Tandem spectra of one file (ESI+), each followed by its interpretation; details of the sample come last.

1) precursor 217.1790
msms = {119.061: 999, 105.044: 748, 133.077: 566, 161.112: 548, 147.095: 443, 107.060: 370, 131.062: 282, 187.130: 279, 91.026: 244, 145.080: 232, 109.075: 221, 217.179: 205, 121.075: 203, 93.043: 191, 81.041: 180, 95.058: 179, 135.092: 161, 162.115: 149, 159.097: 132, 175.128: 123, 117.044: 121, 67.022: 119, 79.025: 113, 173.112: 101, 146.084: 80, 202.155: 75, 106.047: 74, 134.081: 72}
Unknown. It comes off at 445 s.

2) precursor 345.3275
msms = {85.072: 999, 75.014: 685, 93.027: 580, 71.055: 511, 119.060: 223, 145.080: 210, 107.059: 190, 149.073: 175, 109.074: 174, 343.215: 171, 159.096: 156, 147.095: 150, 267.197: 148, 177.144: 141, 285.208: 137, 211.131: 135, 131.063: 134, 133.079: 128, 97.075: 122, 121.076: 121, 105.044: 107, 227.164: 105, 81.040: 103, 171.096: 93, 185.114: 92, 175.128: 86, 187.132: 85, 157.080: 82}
No confident match or formula. It comes off at 449 s.

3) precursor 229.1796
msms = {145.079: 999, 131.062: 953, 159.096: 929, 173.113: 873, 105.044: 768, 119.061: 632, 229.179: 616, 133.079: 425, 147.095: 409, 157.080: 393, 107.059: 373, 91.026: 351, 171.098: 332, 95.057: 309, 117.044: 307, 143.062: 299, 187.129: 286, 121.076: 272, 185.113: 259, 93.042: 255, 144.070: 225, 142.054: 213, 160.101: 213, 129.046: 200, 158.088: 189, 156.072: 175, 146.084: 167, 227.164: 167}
Unknown. It comes off at 453 s.

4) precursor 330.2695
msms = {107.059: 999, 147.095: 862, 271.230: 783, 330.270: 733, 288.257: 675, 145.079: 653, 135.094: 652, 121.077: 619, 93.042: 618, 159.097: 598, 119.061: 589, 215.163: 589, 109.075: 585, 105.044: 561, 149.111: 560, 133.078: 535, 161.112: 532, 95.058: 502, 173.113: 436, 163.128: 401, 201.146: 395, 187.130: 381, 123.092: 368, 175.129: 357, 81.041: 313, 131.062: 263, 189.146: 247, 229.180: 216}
Mass differences fit C2H2O to 288.257. Small ions: 123.092 C7H11N2+, 119.061 C7H7N2+. It comes off at 457 s.

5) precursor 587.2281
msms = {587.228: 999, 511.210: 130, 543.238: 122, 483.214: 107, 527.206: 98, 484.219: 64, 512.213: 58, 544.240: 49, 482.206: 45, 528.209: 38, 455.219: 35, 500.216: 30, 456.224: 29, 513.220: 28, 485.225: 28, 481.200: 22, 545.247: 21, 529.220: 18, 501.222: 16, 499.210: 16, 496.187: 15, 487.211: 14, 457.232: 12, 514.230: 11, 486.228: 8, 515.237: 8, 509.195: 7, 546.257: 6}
Mass differences fit CO2 to 543.238, C2H4O2 to 527.206. Formula candidates: C26H39N2O11S+, score 0.22. It comes off at 458 s.

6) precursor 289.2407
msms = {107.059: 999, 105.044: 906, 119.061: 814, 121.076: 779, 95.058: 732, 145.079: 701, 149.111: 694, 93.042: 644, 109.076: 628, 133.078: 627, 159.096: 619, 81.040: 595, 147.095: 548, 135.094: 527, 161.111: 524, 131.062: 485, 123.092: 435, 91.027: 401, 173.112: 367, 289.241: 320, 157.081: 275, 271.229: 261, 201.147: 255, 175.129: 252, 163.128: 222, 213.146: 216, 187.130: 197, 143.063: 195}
Mass differences fit H2O to 271.229. Small ions: 123.092 C7H11N2+. It comes off at 462 s.

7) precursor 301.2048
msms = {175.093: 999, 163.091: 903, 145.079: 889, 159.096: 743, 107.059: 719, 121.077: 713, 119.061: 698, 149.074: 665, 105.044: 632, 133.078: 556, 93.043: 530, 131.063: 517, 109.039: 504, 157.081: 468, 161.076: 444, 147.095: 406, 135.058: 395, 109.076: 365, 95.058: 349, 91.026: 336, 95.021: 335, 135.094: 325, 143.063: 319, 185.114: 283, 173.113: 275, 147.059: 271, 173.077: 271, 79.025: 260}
Small ions: 119.061 C7H7N2+, 109.076 C6H9N2+. It comes off at 463 s.

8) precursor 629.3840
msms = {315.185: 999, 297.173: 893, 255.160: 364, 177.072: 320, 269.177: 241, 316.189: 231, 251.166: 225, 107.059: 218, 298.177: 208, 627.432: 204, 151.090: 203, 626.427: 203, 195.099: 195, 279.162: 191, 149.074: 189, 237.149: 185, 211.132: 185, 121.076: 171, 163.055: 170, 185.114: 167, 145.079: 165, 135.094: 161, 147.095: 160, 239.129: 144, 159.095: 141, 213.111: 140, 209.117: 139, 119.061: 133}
Small ions: 163.055 C13H7+, 119.061 C7H7N2+. It comes off at 467 s.

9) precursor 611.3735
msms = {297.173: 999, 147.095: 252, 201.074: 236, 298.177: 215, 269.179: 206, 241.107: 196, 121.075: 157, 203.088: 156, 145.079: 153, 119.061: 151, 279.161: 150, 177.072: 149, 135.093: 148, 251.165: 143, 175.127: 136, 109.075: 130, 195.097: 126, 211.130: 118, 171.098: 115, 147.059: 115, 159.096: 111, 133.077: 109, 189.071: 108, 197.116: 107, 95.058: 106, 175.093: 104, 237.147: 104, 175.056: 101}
Small ions: 119.061 C7H7N2+. It comes off at 467 s.

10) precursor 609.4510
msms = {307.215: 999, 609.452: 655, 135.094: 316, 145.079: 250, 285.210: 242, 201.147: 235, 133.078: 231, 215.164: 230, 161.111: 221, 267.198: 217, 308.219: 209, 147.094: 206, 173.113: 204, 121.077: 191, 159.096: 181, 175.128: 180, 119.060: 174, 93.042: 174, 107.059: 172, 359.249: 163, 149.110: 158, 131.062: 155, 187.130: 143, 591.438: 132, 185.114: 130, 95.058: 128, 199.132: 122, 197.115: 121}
Small ions: 119.060 C7H7N2+. It comes off at 481 s.

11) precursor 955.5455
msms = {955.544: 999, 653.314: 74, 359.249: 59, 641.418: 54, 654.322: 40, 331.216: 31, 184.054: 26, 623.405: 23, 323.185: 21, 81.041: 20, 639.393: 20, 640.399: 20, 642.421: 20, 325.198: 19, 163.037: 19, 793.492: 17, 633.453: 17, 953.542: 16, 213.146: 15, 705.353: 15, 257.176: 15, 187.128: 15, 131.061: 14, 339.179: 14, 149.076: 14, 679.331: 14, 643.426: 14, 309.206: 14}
Mass differences fit C6H10O5 to 793.492. It comes off at 483 s.

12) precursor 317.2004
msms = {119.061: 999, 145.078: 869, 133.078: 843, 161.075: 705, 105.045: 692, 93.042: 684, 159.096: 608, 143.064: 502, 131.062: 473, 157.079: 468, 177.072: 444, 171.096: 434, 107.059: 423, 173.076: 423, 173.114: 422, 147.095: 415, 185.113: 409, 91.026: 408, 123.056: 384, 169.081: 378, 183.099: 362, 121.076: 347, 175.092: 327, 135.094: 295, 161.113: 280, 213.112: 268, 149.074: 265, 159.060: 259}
Small ions: 119.061 C7H7N2+, 105.045 C6H5N2+. It comes off at 486 s.

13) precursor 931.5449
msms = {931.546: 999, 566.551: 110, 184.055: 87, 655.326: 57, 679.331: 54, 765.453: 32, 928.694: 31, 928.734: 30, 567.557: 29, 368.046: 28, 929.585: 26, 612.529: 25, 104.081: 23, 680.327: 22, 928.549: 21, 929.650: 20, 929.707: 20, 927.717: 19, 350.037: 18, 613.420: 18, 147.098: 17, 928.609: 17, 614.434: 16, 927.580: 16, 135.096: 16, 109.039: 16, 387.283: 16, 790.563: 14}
Small ions: 109.039 C5H5N2O+. It comes off at 491 s.

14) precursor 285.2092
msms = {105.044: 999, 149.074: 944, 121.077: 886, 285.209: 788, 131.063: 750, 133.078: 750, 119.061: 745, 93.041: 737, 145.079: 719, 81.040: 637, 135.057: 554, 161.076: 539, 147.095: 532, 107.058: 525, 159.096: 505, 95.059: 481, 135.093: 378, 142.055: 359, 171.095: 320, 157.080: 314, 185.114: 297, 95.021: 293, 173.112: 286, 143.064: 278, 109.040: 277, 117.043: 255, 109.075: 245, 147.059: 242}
Small ions: 119.061 C7H7N2+. It comes off at 499 s.

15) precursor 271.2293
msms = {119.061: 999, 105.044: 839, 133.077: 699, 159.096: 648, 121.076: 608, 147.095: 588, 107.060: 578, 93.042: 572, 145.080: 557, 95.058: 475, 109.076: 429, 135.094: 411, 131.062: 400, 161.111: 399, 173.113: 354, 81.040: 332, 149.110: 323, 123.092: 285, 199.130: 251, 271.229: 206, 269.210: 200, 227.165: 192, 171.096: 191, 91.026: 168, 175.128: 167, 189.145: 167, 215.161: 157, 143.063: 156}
Unassigned. It comes off at 503 s.

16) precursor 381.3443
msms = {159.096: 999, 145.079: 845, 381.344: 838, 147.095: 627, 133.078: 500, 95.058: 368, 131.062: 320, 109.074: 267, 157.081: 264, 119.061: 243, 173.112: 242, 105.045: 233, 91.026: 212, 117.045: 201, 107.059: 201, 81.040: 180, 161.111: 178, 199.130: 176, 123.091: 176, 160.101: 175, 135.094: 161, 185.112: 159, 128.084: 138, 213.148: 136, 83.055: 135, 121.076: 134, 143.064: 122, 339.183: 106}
Small ions: 123.091 C7H11N2+, 117.045 C7H5N2+, 105.045 C6H5N2+. It comes off at 504 s.

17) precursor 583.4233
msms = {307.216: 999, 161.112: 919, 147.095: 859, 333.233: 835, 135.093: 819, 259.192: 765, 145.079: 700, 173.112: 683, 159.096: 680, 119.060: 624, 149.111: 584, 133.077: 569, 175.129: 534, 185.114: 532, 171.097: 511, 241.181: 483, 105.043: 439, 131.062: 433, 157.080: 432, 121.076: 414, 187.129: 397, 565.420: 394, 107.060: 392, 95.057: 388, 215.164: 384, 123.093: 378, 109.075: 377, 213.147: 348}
Small ions: 119.060 C7H7N2+, 107.060 C6H7N2+. It comes off at 511 s.

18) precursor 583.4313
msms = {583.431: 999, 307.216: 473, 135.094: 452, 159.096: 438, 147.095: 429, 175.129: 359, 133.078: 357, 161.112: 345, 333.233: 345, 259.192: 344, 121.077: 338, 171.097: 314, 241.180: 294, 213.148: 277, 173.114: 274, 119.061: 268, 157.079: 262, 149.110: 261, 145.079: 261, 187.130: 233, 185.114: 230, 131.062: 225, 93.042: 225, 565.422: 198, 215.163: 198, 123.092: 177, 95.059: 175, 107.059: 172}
Small ions: 123.092 C7H11N2+, 119.061 C7H7N2+. It comes off at 512 s.

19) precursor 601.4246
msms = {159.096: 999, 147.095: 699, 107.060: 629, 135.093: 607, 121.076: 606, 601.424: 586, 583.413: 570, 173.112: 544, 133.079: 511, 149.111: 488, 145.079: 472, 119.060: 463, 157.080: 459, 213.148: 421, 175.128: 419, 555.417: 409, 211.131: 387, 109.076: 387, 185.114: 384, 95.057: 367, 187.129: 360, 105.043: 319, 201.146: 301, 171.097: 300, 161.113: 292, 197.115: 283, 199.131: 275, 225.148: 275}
Mass differences fit H2O to 583.413, CH2O2 to 555.417. Small ions: 119.060 C7H7N2+, 109.076 C6H9N2+. It comes off at 516 s.

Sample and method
Species: Sarcophyton glaucum
Acquired on: maXis
This injection: material: soft coral tissue, dried; method: C18 reverse phase, ESI positive, maXis; genotype: clade D; latitude and longitude as deposited: 7.21 N, 134.38 E; extract: dichloromethane-methanol (1:1)
Title: Sarcophyton coral samples from Palau
Tags: coral
Accession: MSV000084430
